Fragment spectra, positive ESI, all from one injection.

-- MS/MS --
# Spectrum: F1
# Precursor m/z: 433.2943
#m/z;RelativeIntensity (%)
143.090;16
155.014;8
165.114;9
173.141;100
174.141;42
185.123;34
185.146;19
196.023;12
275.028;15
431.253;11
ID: Ion formula probably C26H41O5+. This scan alone may not settle the call. Much of the strong signal is not assigned to this ion. RT = 6.7 min

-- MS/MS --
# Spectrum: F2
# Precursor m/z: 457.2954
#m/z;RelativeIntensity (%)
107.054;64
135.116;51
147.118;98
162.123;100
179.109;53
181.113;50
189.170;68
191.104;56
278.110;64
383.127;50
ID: Low-mass fragments fit 162.123 C6H16N3O2+. No confident formula. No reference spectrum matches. RT = 7.0 min

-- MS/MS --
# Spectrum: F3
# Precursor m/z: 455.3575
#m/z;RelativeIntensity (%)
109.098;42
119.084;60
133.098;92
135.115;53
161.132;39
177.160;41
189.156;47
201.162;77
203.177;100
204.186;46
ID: Low-mass fragments fit 161.132 C12H17+. No confident formula. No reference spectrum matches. RT = 7.0 min

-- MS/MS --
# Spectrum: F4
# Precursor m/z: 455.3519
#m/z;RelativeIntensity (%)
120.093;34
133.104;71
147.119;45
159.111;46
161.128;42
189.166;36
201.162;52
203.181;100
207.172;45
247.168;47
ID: Ion C30H47O3+, likely [M+H]+ of C30H46O3; structure open. Much of the strong signal is not assigned to this ion. RT = 7.1 min

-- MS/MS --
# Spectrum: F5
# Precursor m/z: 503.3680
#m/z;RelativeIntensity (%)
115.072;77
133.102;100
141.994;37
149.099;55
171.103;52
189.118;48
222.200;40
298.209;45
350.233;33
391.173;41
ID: Low-mass fragments fit 133.102 C10H13+. No confident formula. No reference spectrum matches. RT = 7.1 min

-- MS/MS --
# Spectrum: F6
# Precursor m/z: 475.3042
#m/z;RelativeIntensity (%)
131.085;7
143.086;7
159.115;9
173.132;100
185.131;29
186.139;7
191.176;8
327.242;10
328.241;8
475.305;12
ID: Ion formula probably C28H43O6+. RT = 7.3 min.
Peak formulas, by exact mass: m/z 131.085 C10H11+; m/z 143.086 C11H11+; m/z 173.132 C13H17+; m/z 475.305 C28H43O6+ (precursor)

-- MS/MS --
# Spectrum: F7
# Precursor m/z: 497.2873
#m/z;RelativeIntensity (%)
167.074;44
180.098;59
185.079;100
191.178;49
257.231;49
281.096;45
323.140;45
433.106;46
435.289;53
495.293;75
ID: Ion formula probably C28H42NaO6+. Another ion of the same compound would help confirm this. RT = 7.3 min

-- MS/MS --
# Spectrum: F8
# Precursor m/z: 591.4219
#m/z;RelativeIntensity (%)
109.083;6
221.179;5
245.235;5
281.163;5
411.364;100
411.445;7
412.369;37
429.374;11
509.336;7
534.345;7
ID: Ion formula probably C35H59O7+. RT = 7.4 min.
Peak formulas, by exact mass: m/z 411.364 C29H47O+ loss of C6H12O6; m/z 429.374 C29H49O2+ loss of C6H10O5

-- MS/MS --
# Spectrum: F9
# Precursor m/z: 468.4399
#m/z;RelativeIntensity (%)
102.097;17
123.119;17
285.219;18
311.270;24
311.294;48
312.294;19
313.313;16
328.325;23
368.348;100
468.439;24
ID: Ion formula probably C29H58NO3+. Much of the strong signal is not assigned to this ion. RT = 7.4 min

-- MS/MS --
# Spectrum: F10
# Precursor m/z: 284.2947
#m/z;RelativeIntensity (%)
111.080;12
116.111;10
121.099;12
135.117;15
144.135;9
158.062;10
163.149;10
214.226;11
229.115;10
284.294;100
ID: Ion C18H38NO+, likely [M+H]+ of C18H37NO; structure open. RT = 7.8 min

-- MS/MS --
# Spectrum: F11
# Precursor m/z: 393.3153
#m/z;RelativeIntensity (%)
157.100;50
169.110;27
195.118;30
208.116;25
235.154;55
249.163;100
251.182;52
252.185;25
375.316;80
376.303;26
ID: Ion formula probably C28H41O+. Much of the strong signal is not assigned to this ion. RT = 8.0 min

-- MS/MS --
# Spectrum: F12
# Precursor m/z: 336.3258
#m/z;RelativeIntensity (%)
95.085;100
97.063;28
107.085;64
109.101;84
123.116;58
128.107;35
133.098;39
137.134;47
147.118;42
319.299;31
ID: A weak lead: FA 22:2 amide, C22H41NO, [M+H]+. RT = 8.0 min.
Peak formulas, by exact mass: m/z 95.085 C7H11+; m/z 107.085 C8H11+; m/z 109.101 C8H13+; m/z 123.116 C9H15+; m/z 128.107 C7H14NO+; m/z 137.134 C10H17+ loss of C12H25NO; m/z 147.118 C11H15+ loss of C11H27NO; m/z 319.299 C22H39O+ loss of NH3

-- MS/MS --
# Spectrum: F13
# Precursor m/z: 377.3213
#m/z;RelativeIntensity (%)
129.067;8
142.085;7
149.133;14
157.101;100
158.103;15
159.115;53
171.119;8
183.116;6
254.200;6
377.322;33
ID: Ion formula probably C28H41+. This scan alone may not settle the call. RT = 8.2 min.
Peak formulas, by exact mass: m/z 149.133 C11H17+; m/z 157.101 C12H13+; m/z 183.116 C14H15+ loss of C14H26; m/z 377.322 C28H41+ (precursor)

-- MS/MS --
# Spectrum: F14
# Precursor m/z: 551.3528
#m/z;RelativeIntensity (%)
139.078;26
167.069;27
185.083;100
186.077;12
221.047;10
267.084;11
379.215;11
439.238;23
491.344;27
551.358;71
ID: Ion formula probably C29H52NaO8+. This scan alone may not settle the call. Much of the strong signal is not assigned to this ion. RT = 8.2 min

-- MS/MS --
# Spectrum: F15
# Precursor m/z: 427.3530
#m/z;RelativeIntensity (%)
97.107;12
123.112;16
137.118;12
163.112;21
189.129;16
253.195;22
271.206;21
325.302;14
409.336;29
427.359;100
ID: Ion formula probably C29H47O2+. This scan alone may not settle the call. Much of the strong signal is not assigned to this ion. RT = 8.5 min

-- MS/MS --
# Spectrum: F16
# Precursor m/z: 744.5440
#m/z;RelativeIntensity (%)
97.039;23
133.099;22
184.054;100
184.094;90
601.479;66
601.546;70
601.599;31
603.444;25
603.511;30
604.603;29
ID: Low-mass fragments fit 97.039 C4H5N2O+. No confident formula. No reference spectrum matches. RT = 8.6 min

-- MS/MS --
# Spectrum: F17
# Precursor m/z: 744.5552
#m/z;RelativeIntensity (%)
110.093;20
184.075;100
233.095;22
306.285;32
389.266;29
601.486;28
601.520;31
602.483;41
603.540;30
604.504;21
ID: Ion formula probably C41H79NO8P+. Likely class: Glycerophospholipids. RT = 8.6 min.
Peak formulas, by exact mass: m/z 184.075 C12H10NO+; m/z 389.266 C24H37O4+; m/z 601.486 C38H65O5+ loss of C3H14NO3P; m/z 601.520 C39H69O4+ loss of C2H10NO4P; m/z 602.483 C38H67O3P+•; m/z 603.540 C39H71O4+ loss of C2H8NO4P; m/z 604.504 C34H71NO5P+ loss of C7H8O3

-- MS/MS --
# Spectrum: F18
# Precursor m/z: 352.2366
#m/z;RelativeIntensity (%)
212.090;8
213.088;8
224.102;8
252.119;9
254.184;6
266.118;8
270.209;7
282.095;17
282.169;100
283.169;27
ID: Composition C22H30N3O+; not identified further. This scan alone may not settle the call. RT = 8.8 min

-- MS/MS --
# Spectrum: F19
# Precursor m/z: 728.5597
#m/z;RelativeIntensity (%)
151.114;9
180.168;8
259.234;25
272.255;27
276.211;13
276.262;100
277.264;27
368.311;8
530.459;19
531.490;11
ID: Ion formula probably C41H78NO9+. This scan alone may not settle the call. Much of the strong signal is not assigned to this ion. RT = 8.9 min

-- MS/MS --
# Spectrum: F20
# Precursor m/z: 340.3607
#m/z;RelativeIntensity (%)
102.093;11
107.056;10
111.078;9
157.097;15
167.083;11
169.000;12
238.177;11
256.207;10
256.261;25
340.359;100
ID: Low-mass fragments fit 102.093 C5H12NO+. No confident formula. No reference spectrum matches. RT = 9.0 min

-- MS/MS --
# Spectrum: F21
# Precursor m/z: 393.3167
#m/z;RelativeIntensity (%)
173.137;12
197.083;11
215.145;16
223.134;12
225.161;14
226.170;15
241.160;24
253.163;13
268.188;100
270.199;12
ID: No confident formula. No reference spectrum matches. RT = 9.0 min

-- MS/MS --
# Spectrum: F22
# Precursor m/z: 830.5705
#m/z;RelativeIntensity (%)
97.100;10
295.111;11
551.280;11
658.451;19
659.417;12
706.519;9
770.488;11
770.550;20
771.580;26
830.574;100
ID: Mass differences fit C2H4O2 to 770.550. No confident formula. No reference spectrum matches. RT = 9.4 min

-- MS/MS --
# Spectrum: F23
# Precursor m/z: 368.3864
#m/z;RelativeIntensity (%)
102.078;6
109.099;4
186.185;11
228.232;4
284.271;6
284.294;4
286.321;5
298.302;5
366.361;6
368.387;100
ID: Ion formula probably C24H50NO+. This scan alone may not settle the call. RT = 9.5 min

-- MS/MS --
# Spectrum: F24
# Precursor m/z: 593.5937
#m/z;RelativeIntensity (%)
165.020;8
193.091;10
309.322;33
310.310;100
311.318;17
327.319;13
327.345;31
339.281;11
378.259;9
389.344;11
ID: Ion formula probably C38H77N2O2+. RT = 9.6 min.
Chance of each structure for C38H76N2O2 [M+H]+: CCCCCCCCCCCCCCCCCC(=O)NCCNC(=O)CCCCCCCCCCCCCCCCC, p=38%; CC(C)CCCCCCCCCCCCCCC(=O)NCCNC(=O)CCCCCCCCCCCCCCC(C)C, p=3%; something else, p=59%
Peak formulas, by exact mass: m/z 310.310 C20H40NO+

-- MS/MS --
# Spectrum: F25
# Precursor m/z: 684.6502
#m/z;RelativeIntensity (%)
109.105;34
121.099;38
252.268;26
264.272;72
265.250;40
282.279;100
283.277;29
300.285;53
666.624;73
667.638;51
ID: Probably Cer 42:0;O4, C42H85NO5, as [M+H]+. Much of the strong signal is not assigned to this ion. RT = 9.6 min

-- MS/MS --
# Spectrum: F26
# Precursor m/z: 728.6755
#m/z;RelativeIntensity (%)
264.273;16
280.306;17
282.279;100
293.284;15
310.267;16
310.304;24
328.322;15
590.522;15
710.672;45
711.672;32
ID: A weak lead: Cer 44:0;O5, C44H89NO6, [M+H]+. RT = 9.7 min.
Peak formulas, by exact mass: m/z 282.279 C18H36NO+; m/z 293.284 C20H37O+; m/z 310.267 C23H34+•; m/z 328.322 C20H42NO2+; m/z 710.672 C44H88NO5+ loss of H2O

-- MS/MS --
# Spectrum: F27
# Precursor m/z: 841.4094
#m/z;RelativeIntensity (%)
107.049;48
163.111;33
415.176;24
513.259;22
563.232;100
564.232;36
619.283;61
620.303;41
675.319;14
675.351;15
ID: Tentatively CC(C)(C)c1cc(CCC(=O)OCC(COC(=O)CCc2ccc(O)cc2)(COC(=O)CCc2ccc(O)cc2)COC(=O)CCc2ccc(O)cc2)cc(C(C)(C)C)c1O (C49H60O12, [M+H]+). Likely class: Carboxylic acids and derivatives. RT = 9.8 min.
Chance of each structure for C49H60O12 [M+H]+: CC(C)(C)c1cc(CCC(=O)OCC(COC(=O)CCc2ccc(O)cc2)(COC(=O)CCc2ccc(O)cc2)COC(=O)CCc2ccc(O)cc2)cc(C(C)(C)C)c1O, p=60%; something else, p=40%
Peak formulas, by exact mass: m/z 107.049 C7H7O+; m/z 163.111 C11H15O+; m/z 415.176 C23H27O7+; m/z 563.232 C32H35O9+; m/z 564.232 C32H36O9+•; m/z 620.303 C36H44O9+•; m/z 675.319 C39H47O10+ loss of C10H14O2

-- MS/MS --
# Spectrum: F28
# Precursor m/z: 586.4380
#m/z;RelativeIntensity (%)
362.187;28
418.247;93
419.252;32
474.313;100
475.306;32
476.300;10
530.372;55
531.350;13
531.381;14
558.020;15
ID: Ion formula probably C36H61NO3P+. This scan alone may not settle the call. RT = 9.8 min

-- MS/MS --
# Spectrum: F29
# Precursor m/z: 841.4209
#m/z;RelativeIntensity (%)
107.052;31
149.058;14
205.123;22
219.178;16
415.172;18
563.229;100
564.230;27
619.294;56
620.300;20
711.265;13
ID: Tentatively CC(C)(C)c1cc(CCC(=O)OCC(COC(=O)CCc2ccc(O)cc2)(COC(=O)CCc2ccc(O)cc2)COC(=O)CCc2ccc(O)cc2)cc(C(C)(C)C)c1O (C49H60O12, [M+H]+). Likely class: Carboxylic acids and derivatives. RT = 9.8 min.
Chance of each structure for C49H60O12 [M+H]+: CC(C)(C)c1cc(CCC(=O)OCC(COC(=O)CCc2ccc(O)cc2)(COC(=O)CCc2ccc(O)cc2)COC(=O)CCc2ccc(O)cc2)cc(C(C)(C)C)c1O, p=61%; something else, p=39%
Peak formulas, by exact mass: m/z 205.123 C13H17O2+; m/z 415.172 C30H23O2+; m/z 563.229 C32H35O9+; m/z 619.294 C36H43O9+

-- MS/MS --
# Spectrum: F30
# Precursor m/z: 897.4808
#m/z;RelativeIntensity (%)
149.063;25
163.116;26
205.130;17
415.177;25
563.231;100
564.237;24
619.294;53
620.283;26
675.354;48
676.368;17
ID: Ion formula probably C53H69O12+. RT = 9.8 min.
Chance of each structure for C53H68O12 [M+H]+: CC(C)(C)c1cc(CCC(=O)OCC(COC(=O)CCc2ccc(O)cc2)(COC(=O)CCc2ccc(O)cc2)COC(=O)CCc2cc(C(C)(C)C)c(O)c(C(C)(C)C)c2)ccc1O (in silico), p=14%; something else, p=86%
Peak formulas, by exact mass: m/z 415.177 C23H27O7+; m/z 563.231 C32H35O9+; m/z 619.294 C36H43O9+; m/z 620.283 C32H44O12+•; m/z 675.354 C40H51O9+

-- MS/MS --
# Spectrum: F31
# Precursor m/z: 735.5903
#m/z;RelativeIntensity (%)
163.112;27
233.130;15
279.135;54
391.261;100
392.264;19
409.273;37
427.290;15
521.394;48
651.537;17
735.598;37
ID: Ion formula probably C43H79N2O7+. RT = 9.8 min.
Peak formulas, by exact mass: m/z 163.112 C11H15O+; m/z 233.130 C13H17N2O2+; m/z 279.135 C14H19N2O4+; m/z 409.273 C22H37N2O5+; m/z 427.290 C23H41NO6+•; m/z 521.394 C30H53N2O5+

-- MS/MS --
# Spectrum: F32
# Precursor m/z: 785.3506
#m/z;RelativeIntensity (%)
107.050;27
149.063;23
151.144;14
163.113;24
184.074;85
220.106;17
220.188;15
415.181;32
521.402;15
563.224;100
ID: Low-mass fragments fit 163.113 C11H15O+, 107.050 C7H7O+. No confident formula. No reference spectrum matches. RT = 9.8 min

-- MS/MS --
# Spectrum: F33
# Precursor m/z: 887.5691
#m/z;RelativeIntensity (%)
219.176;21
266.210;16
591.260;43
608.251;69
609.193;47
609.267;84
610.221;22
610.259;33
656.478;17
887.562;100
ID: Ion formula probably C55H75N4O6+. RT = 9.9 min.
Chance of each structure for C55H74N4O6 [M+H]+: Bacteriochlorophyll B, CC=C1c2cc3[nH]c4c(c3C)C(=O)C(C(=O)OC)c4c3nc(cc4[nH]c(cc(n2)C1C)c(C(C)=O)c4C)C(C)C3CCC(=O)OCC=C(C)CCCC(C)CCCC(C)CCCC(C)C, p=21%; something else, p=79%
Peak formulas, by exact mass: m/z 219.176 C15H23O+; m/z 266.210 C16H28NO2+; m/z 591.260 C35H35N4O5+; m/z 609.267 C35H37N4O6+; m/z 887.562 C55H75N4O6+ (precursor)

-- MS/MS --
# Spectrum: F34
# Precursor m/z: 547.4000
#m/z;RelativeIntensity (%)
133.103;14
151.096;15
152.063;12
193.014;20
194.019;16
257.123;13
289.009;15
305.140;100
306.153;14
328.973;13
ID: Ion formula probably C33H55O6+. Likely class: Benzene and substituted derivatives. RT = 9.9 min.
Chance of each structure for C33H54O6 [M+H]+: Tris(2-ethylhexyl)trimellitate, CCCCC(CC)COC(=O)c1ccc(C(=O)OCC(CC)CCCC)c(C(=O)OCC(CC)CCCC)c1, p=30%; trioctyl benzene-1,2,4-tricarboxylate, CCCCCCCCOC(=O)c1ccc(C(=O)OCCCCCCCC)c(C(=O)OCCCCCCCC)c1, p=17%; something else, p=53%
Peak formulas, by exact mass: m/z 133.103 C10H13+; m/z 151.096 C6H15O4+; m/z 152.063 C12H8+•; m/z 193.014 C9H5O5+; m/z 305.140 C17H21O5+

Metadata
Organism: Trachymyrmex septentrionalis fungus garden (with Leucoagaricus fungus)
Acquired on: maXis
Method: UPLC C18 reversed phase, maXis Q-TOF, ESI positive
Health: healthy
Setting: North Carolina (colony collection site)
Extract: dichloromethane-methanol 2:1
Material: fungus garden
Latitude and longitude as deposited: 34.68 N, 78.60 W
Dataset: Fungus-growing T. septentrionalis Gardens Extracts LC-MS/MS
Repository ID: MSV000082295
